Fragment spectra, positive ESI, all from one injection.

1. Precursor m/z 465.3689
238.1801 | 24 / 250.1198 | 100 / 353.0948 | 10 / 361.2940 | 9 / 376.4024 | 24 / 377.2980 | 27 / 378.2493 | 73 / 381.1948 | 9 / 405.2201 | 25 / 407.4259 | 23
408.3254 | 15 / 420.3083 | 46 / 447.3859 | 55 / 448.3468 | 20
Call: Best ion formula, uncertain: C27H49N2O4+. RT = 8.6 min

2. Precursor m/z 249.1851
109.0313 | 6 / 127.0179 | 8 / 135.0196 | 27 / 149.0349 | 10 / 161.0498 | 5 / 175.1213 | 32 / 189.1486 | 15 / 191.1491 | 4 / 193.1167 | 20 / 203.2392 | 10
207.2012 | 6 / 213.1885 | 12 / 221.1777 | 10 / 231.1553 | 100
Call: Ion formula C16H25O2+; adduct and structure open. A better scan would help confirm this. Some main peaks are unassigned, so the spectrum may be mixed. RT = 8.7 min

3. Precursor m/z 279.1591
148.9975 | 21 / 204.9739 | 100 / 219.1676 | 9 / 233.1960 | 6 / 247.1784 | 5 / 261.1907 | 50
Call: Ion formula C16H23O4+; adduct and structure open. A better scan would help confirm this. Some main peaks are unassigned, so the spectrum may be mixed. RT = 9.0 min

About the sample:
Organism or sample type: Homo sapiens
MS platform: LTQ Orbitrap Velos
Sample: method: lipidomics LC-MS/MS, positive mode, HSS T3, LTQ Orbitrap Velos; treatment: icMERS-CoV infection; time: 0 h; material: primary lung fibroblasts
Data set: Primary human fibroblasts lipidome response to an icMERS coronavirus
